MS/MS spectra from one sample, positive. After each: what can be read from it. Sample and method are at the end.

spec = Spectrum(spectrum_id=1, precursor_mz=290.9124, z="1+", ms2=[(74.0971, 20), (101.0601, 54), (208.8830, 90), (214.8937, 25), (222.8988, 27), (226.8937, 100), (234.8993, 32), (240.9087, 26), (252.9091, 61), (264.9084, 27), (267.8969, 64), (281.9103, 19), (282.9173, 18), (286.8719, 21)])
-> Likely inorganic or metal-containing ion. Elutes at 53 s.

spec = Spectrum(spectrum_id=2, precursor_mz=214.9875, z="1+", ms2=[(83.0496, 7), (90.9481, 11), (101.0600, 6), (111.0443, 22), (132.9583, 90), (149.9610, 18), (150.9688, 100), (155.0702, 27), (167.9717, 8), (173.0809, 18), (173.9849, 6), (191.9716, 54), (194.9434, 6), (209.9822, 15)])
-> Likely inorganic or metal-containing ion. Elutes at 54 s.

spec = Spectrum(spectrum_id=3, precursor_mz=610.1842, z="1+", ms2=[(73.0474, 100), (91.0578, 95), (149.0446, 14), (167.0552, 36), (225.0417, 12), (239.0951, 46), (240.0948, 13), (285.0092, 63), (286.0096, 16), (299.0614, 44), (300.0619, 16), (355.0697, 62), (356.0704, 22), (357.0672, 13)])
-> Likely siloxane background ion. Elutes at 54 s.

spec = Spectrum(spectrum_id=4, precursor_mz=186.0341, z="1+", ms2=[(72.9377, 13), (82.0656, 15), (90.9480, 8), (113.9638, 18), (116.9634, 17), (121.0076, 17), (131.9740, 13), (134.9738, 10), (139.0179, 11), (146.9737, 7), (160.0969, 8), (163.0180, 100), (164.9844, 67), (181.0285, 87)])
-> Low-mass fragments fit 82.0656 C5H8N+. Elutes at 56 s.

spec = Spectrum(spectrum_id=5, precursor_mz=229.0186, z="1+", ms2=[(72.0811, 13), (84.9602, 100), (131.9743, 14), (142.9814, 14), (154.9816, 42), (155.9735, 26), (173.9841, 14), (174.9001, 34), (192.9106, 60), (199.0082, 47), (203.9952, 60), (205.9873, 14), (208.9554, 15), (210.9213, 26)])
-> Precursor loses CH2O to 199.0082. Elutes at 58 s.

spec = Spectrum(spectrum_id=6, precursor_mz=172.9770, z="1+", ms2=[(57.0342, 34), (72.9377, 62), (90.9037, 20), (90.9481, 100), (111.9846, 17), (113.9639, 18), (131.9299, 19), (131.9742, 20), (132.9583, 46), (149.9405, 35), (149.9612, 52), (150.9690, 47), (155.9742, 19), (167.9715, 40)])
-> Likely inorganic or metal-containing ion. Elutes at 58 s.

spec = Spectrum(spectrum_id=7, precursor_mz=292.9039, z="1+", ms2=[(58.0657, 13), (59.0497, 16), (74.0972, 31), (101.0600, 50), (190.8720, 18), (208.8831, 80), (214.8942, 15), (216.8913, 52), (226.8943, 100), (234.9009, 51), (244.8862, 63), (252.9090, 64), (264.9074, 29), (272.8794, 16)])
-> Likely inorganic or metal-containing ion. Elutes at 59 s.

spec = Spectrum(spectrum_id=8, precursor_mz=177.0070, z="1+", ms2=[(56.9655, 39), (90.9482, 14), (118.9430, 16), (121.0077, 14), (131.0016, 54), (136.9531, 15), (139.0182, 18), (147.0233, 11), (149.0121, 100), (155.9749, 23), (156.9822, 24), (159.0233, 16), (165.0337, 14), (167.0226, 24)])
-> Likely calcium adduct ion: CaC4H9O5+. A better scan would help confirm this. Elutes at 59 s.

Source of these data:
Acquired on: Q Exactive HF
Run type: blank
Data set: Tuebingen Forest Soil Meta-Metabolome
Tags: Soil, Meta-Metabolome
